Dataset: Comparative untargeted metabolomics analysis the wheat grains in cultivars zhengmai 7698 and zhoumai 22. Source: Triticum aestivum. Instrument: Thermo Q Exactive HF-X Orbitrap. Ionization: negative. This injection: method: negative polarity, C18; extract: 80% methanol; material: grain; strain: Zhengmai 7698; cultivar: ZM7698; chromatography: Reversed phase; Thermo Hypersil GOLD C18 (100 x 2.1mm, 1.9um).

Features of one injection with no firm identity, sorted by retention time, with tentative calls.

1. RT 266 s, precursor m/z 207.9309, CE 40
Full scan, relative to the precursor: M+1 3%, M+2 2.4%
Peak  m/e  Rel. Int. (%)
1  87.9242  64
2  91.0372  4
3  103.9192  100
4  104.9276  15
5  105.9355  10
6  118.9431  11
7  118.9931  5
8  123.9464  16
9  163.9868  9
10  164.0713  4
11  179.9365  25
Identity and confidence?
Likely inorganic or metal-containing ion. Estimated probability 0.80.

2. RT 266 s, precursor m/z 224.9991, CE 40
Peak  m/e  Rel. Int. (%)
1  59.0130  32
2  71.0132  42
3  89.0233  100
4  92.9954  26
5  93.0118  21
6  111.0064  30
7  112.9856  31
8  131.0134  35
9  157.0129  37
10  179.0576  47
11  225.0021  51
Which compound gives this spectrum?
No annotation. The spectrum may be mixed.

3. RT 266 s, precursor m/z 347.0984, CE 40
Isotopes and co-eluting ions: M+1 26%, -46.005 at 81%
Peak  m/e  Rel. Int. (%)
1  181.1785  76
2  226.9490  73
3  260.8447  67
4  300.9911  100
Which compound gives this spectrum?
Ion formula C14H19O10-; adduct and structure open. A better scan would help confirm this. Some main peaks are unassigned, so the spectrum may be mixed.

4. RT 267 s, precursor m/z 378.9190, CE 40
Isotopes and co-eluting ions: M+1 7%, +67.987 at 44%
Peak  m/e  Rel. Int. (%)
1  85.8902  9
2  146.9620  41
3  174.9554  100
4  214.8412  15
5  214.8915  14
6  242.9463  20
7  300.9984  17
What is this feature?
Likely inorganic or metal-containing ion. Estimated probability 0.80.

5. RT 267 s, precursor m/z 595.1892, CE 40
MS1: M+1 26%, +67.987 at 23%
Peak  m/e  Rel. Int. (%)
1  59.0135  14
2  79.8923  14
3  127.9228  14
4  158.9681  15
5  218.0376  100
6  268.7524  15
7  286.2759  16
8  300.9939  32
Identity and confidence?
Ion formula C24H35O17-; adduct and structure open. A better scan would help confirm this.

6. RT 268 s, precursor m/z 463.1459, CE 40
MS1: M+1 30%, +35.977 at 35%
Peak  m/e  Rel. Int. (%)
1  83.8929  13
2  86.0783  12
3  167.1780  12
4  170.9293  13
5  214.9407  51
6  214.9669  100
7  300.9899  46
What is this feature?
Ion formula C19H27O13-; adduct and structure open. A better scan would help confirm this. Some main peaks are unassigned, so the spectrum may be mixed.

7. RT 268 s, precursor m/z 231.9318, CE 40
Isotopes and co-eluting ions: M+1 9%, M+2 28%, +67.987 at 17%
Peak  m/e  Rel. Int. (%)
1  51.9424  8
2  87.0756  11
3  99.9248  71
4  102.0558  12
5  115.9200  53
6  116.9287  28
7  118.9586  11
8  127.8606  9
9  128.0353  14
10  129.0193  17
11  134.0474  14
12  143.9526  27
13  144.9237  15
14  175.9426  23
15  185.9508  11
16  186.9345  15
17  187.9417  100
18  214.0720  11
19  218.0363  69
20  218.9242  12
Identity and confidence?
Likely inorganic or metal-containing ion. Estimated probability 0.80.

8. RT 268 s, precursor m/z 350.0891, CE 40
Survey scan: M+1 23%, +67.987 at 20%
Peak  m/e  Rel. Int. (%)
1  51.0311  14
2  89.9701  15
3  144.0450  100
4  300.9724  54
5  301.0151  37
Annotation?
Tentative composition C16H16NO8-. A better scan would help confirm this.

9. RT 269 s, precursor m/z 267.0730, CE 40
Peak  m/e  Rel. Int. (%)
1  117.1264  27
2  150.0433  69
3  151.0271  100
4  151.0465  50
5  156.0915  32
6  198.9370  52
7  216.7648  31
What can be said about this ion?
Ion formula C10H11N4O5-; adduct and structure open. A better scan would help confirm this. Estimated probability 0.95. The spectrum may be mixed.
Peak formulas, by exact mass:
151.0271 C7H5NO3-•
150.0433 C7H6N2O2-•

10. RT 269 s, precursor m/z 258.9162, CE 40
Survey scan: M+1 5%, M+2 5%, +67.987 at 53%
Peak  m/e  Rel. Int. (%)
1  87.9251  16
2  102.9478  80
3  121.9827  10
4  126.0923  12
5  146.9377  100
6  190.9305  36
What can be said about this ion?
Likely inorganic or metal-containing ion. Estimated probability 0.80.

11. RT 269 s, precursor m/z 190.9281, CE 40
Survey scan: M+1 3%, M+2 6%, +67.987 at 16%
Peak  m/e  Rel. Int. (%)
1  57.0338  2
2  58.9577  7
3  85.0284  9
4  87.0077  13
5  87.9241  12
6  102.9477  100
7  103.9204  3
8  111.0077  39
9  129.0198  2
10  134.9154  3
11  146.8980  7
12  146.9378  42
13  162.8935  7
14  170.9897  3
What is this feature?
Likely inorganic or metal-containing ion. Estimated probability 0.80.

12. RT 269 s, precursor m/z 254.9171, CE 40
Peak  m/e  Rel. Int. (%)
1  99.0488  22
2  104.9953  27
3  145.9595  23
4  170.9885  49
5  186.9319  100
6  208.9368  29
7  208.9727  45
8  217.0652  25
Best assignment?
Likely inorganic or metal-containing ion. A better scan would help confirm this. Estimated probability 0.78. The spectrum may be mixed.

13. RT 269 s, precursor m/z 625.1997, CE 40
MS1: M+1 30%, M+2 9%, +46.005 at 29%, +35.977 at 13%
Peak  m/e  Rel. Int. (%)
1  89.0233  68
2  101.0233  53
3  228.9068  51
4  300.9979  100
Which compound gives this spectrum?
C25H37O18-; most likely C25H38O18 as [M-H]-. No structure assigned. A better scan would help confirm this. Estimated probability 0.75.
Peak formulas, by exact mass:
101.0233 C4H5O3-
89.0233 C3H5O3-

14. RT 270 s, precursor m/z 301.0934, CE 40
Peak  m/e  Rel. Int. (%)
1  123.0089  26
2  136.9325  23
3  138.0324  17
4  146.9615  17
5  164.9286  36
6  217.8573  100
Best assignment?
Tentative composition C13H17O8-. A better scan would help confirm this. Some main peaks are unassigned, so the spectrum may be mixed. The spectrum may be mixed.

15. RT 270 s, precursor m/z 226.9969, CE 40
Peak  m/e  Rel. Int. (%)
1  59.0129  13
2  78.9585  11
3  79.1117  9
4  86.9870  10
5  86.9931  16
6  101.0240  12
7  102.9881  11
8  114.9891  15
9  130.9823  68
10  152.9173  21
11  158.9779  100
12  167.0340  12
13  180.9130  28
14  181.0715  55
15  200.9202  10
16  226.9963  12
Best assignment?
Likely inorganic or metal-containing ion. Estimated probability 0.80. The spectrum may be mixed.

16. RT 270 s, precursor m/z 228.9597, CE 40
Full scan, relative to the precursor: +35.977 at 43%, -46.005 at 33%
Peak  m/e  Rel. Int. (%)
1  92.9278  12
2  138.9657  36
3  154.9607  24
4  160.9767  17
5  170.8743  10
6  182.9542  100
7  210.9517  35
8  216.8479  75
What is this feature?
Likely inorganic or metal-containing ion. Estimated probability 0.80.

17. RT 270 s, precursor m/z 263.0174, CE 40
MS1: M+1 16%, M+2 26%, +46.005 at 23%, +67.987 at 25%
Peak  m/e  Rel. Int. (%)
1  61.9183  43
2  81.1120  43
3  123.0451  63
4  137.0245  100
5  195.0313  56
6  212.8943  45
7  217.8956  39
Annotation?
Ion formula C10H8NaO7-; adduct and structure open. This ion alone may not settle the call.

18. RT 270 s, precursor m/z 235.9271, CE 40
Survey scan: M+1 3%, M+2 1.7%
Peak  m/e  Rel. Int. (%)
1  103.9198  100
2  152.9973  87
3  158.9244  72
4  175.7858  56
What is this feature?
Likely inorganic or metal-containing ion. Estimated probability 0.65.

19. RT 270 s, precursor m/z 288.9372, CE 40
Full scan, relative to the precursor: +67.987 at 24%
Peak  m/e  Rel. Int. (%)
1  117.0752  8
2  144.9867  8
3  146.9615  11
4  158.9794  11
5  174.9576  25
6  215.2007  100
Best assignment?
Likely inorganic or metal-containing ion. A better scan would help confirm this. Estimated probability 0.78.
